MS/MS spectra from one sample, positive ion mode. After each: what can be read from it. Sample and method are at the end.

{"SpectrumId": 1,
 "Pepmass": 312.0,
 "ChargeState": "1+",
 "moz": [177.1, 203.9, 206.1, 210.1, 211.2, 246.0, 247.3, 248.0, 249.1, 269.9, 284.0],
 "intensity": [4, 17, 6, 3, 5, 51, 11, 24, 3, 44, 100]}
Likely inorganic or metal-containing ion. A better scan would help confirm this. Eluted at 0.1 min. CE 35.

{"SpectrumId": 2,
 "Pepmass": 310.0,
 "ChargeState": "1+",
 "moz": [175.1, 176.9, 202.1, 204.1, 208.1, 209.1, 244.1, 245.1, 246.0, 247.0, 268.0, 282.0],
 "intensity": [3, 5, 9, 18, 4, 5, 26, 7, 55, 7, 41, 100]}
Likely inorganic or metal-containing ion. A better scan would help confirm this. Eluted at 0.1 min. CE 35.

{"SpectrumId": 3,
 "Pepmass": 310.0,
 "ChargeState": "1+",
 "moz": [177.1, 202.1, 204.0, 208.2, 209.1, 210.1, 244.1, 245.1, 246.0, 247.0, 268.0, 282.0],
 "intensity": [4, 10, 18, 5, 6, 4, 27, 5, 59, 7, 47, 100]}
Likely inorganic or metal-containing ion. A better scan would help confirm this. Eluted at 0.1 min. CE 35.

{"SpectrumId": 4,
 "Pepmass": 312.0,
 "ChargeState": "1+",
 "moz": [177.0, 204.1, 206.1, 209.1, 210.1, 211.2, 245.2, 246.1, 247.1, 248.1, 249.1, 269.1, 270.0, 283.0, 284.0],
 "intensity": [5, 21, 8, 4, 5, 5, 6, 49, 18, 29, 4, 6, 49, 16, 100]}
Likely inorganic or metal-containing ion. A better scan would help confirm this. Eluted at 0.2 min. CE 35.

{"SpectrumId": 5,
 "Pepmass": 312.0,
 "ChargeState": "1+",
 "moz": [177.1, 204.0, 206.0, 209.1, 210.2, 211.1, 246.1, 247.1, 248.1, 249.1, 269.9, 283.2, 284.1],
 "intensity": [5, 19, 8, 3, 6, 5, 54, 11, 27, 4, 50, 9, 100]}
Likely inorganic or metal-containing ion. A better scan would help confirm this. Eluted at 0.1 min. CE 35.

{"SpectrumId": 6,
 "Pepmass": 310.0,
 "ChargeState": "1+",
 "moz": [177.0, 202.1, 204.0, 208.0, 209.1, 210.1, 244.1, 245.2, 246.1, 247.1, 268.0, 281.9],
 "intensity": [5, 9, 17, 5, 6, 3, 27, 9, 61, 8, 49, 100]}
Likely inorganic or metal-containing ion. A better scan would help confirm this. Eluted at 0.2 min. CE 35.

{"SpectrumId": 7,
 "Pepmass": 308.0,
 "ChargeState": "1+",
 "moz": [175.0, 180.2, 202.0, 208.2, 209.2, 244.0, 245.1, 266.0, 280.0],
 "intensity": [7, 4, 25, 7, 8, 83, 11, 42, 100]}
Likely inorganic or metal-containing ion. A better scan would help confirm this. Eluted at 0.1 min. CE 35.

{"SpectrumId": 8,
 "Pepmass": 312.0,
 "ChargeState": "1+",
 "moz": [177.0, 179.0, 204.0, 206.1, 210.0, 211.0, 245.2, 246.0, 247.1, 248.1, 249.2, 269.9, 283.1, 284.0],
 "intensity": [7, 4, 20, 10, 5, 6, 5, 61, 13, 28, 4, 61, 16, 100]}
Likely inorganic or metal-containing ion. A better scan would help confirm this. Eluted at 0.1 min. CE 35.

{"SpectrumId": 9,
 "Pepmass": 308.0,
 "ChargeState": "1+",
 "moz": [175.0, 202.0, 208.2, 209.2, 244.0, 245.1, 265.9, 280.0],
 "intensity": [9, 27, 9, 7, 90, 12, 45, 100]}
Likely inorganic or metal-containing ion. A better scan would help confirm this. Eluted at 0.0 min. CE 35.

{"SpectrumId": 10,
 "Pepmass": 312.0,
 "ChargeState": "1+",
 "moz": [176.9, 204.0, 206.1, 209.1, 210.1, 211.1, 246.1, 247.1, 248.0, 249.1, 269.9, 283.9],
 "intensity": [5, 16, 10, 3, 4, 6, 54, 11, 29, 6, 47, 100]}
Likely inorganic or metal-containing ion. A better scan would help confirm this. Eluted at 0.1 min. CE 35.

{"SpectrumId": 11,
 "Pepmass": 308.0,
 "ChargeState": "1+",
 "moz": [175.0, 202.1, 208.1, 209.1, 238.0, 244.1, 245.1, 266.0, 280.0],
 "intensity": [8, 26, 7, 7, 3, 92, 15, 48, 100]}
Likely inorganic or metal-containing ion. A better scan would help confirm this. Eluted at 0.1 min. CE 35.

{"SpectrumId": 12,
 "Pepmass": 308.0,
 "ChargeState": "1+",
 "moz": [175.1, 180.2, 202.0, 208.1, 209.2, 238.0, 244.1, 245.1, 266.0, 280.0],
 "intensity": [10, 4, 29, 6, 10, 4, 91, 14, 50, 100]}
Likely inorganic or metal-containing ion. A better scan would help confirm this. Eluted at 0.2 min. CE 35.

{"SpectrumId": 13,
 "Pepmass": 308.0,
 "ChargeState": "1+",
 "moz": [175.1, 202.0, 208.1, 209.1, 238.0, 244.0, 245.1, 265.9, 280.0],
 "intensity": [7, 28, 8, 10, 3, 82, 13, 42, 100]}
Likely inorganic or metal-containing ion. A better scan would help confirm this. Eluted at 0.1 min. CE 35.

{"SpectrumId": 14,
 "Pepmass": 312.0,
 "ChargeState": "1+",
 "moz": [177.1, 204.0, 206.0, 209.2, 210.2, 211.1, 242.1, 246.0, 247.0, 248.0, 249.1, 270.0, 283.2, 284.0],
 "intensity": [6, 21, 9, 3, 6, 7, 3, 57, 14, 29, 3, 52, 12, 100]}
Likely inorganic or metal-containing ion. A better scan would help confirm this. Eluted at 0.1 min. CE 35.

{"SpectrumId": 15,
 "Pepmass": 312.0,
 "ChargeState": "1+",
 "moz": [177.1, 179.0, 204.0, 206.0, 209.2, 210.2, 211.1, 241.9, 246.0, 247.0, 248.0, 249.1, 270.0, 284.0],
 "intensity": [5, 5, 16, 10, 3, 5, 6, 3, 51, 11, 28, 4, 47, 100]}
Likely inorganic or metal-containing ion. A better scan would help confirm this. Eluted at 0.0 min. CE 35.

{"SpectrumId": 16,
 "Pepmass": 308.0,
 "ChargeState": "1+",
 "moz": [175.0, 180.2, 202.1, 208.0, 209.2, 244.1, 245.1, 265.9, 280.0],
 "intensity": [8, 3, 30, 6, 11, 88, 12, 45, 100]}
Likely inorganic or metal-containing ion. A better scan would help confirm this. Eluted at 0.2 min. CE 35.

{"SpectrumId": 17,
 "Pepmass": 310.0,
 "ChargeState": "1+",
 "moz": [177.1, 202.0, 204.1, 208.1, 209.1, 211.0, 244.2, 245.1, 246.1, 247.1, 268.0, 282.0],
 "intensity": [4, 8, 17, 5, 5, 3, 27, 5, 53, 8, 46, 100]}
Likely inorganic or metal-containing ion. A better scan would help confirm this. Eluted at 0.0 min. CE 35.

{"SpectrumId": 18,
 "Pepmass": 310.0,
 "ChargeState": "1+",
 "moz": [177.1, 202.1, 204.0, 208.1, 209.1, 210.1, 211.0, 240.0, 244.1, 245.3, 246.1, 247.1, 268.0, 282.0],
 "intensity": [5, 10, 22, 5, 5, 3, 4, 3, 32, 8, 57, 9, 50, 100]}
Likely inorganic or metal-containing ion. A better scan would help confirm this. Eluted at 0.1 min. CE 35.

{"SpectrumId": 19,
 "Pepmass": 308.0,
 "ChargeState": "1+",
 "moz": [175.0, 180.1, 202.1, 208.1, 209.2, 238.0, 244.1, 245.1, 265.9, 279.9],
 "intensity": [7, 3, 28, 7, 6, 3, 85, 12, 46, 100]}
Likely inorganic or metal-containing ion. A better scan would help confirm this. Eluted at 0.0 min. CE 35.

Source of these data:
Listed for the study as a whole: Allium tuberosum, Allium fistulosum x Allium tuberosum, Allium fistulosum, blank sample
Mass spectrometer: LTQ-FT (Thermo Fisher Scientific)
Sample: tissue: leaf; organism: Allium fistulosum x Allium tuberosum; cultivar: Nakamidori
Data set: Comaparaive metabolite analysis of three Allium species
